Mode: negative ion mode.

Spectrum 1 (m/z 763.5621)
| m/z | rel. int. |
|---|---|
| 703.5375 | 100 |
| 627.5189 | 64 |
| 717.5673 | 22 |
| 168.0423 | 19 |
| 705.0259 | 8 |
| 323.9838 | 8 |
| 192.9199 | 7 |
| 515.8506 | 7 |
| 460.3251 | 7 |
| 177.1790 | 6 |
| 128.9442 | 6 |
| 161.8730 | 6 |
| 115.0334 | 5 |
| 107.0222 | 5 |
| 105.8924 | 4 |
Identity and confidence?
Likely the lipid SM 34:1;O3 (C39H79N2O7P, [M+HCOO]-). This scan alone may not settle the call. Confidence 0.71. Retention time: 280 s. Collision energy 35.
Peaks:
- m/z 168.0423 C4H11NO4P-
- m/z 703.5375 C38H76N2O7P- (C2H4O2 lost)

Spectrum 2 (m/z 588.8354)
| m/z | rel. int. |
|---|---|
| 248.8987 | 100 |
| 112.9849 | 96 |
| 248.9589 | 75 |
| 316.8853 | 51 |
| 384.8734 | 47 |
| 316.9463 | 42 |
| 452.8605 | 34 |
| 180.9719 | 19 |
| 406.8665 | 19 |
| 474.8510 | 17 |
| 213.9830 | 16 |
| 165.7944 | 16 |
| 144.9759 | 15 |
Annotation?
Reads as inorganic or metal-containing ion. Confidence 0.80. The spectrum may be mixed. Retention time: 279 s. Collision energy 35.

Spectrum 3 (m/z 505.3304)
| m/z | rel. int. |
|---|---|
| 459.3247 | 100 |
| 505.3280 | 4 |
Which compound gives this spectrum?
Ion formula C33H45O4-; adduct and structure open. This scan alone may not settle the call. Confidence 0.94. Retention time: 276 s. Collision energy 35.
Peaks:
- m/z 459.3247 C32H43O2- (CH2O2 lost)
- m/z 505.3280 C33H45O4- precursor

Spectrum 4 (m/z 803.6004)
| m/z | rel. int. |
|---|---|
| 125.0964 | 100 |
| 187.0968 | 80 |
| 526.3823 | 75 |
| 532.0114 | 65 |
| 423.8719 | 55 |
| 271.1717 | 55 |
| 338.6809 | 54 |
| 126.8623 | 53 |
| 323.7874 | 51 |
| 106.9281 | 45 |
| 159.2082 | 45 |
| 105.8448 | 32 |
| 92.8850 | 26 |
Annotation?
Ion formula C48H83O9-; adduct and structure open. This scan alone may not settle the call. Much of the strong signal is not assigned to this ion. Retention time: 280 s. Collision energy 35.

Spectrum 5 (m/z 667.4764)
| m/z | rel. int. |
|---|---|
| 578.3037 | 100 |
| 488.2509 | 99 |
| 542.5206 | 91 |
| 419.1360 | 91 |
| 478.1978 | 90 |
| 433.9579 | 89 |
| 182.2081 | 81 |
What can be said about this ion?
Tentative composition C38H67O9-. Another ion of the same compound would help confirm this. Much of the strong signal is not assigned to this ion. Retention time: 275 s. Collision energy 35.

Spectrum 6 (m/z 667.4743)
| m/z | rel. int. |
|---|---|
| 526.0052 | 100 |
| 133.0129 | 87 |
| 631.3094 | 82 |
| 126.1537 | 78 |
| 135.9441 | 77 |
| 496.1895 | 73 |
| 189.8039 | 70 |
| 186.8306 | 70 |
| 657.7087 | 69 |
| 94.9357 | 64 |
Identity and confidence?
Tentative composition C38H67O9-. Another ion of the same compound would help confirm this. Much of the strong signal is not assigned to this ion. Retention time: 278 s. Collision energy 35.

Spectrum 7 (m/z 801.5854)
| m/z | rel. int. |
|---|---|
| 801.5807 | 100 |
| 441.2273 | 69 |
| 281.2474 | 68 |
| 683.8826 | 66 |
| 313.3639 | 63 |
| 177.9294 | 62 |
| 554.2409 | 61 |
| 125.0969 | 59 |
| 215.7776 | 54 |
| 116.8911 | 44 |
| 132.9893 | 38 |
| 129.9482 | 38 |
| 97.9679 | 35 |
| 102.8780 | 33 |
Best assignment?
Ion formula C48H81O9-; adduct and structure open. This scan alone may not settle the call. Much of the strong signal is not assigned to this ion. Retention time: 279 s. Collision energy 35.

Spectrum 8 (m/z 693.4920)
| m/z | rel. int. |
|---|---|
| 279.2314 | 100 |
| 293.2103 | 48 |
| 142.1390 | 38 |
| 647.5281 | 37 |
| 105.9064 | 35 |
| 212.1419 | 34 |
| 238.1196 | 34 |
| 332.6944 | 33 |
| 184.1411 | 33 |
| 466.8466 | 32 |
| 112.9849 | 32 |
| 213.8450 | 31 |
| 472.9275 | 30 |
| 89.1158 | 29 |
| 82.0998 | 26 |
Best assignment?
Tentative composition C38H68F3O7-. Another ion of the same compound would help confirm this. Much of the strong signal is not assigned to this ion. Retention time: 280 s. Collision energy 35.

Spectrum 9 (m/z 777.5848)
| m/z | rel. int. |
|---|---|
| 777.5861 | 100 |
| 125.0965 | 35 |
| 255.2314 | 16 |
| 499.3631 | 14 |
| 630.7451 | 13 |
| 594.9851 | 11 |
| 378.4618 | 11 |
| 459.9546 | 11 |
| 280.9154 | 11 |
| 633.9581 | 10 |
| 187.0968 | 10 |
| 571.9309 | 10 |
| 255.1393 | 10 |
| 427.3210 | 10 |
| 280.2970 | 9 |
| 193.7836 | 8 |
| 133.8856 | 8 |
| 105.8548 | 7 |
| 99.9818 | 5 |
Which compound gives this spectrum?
Ion formula C46H81O9-; adduct and structure open. This scan alone may not settle the call. Retention time: 274 s. Collision energy 35.

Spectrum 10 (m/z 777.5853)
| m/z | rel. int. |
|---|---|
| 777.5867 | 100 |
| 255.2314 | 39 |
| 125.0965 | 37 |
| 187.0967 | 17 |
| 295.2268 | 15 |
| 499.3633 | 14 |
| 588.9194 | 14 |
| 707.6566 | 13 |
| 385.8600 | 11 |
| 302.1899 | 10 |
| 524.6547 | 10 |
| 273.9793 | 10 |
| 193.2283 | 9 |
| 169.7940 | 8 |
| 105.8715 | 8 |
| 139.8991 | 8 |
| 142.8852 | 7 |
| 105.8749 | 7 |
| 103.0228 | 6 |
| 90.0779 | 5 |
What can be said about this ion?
Tentative composition C46H81O9-. Retention time: 278 s. Collision energy 35.
Peaks:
- m/z 125.0965 C8H13O-
- m/z 187.0967 C9H15O4-
- m/z 255.2314 C16H31O2-
- m/z 295.2268 C18H31O3-
- m/z 499.3633 C28H51O7-
- m/z 777.5867 C46H81O9- precursor

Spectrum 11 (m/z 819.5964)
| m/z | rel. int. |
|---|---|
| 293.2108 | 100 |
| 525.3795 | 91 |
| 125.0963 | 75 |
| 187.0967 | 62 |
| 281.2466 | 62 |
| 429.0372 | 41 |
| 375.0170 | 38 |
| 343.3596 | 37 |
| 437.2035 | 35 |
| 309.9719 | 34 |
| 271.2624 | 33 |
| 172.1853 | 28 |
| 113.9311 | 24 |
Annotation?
Tentative composition C48H83O10-. Retention time: 274 s. Collision energy 35.
Peaks:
- m/z 125.0963 C8H13O-
- m/z 187.0967 C9H15O4-
- m/z 271.2624 C17H35O2-
- m/z 281.2466 C18H33O2-
- m/z 293.2108 C18H29O3-
- m/z 343.3596 C22H47O2-
- m/z 525.3795 C30H53O7-

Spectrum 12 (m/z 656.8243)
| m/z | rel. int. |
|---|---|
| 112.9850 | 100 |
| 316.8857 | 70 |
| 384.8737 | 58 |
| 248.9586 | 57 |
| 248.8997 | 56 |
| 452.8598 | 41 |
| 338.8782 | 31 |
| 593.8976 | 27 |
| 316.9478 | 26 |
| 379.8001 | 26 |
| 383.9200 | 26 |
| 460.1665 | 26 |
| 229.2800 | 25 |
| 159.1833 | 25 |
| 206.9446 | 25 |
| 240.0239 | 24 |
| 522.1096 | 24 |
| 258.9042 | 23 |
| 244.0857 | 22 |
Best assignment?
Reads as inorganic or metal-containing ion. Confidence 0.80. The spectrum may be mixed. Retention time: 276 s. Collision energy 35.

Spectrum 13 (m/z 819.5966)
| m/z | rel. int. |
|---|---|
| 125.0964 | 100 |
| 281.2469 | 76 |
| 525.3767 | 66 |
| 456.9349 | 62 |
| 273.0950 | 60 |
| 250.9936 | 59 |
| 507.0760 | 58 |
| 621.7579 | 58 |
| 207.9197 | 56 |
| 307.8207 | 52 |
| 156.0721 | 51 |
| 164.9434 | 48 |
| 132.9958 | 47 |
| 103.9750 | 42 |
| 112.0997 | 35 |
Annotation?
Ion formula C48H83O10-; adduct and structure open. This scan alone may not settle the call. Much of the strong signal is not assigned to this ion. Retention time: 277 s. Collision energy 35.

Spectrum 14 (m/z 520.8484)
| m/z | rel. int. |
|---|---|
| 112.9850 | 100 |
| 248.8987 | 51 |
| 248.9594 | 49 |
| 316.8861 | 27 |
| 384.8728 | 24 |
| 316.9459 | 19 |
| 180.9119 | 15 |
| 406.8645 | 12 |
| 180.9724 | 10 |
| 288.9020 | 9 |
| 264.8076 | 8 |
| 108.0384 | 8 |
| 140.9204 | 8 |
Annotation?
Reads as inorganic or metal-containing ion. Confidence 0.80. The spectrum may be mixed. Retention time: 277 s. Collision energy 35.

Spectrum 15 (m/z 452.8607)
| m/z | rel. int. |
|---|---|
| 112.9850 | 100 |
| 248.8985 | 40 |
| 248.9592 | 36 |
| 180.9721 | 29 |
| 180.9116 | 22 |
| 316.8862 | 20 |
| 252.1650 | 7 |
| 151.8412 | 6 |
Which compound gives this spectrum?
Reads as inorganic or metal-containing ion. Confidence 0.80. The spectrum may be mixed. Retention time: 278 s. Collision energy 35.

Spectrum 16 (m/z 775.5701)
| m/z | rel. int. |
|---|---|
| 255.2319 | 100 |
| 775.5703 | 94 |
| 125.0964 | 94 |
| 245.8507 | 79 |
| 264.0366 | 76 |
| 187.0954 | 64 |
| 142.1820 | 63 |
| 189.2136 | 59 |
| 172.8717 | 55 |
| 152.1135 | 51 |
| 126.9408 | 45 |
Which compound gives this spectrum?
Tentative composition C46H79O9-. Another ion of the same compound would help confirm this. Much of the strong signal is not assigned to this ion. Retention time: 275 s. Collision energy 35.

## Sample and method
Organism or sample type: Homo sapiens
Mass spectrometer: Obitrap ID-X Tribrid
This injection: time: 2-10 days (fresh, pre-placement); decomposition stage: Fresh; clinical group: deceased body donor; method: HILIC, negative ESI, metabolomics; material: tibial bone
Title: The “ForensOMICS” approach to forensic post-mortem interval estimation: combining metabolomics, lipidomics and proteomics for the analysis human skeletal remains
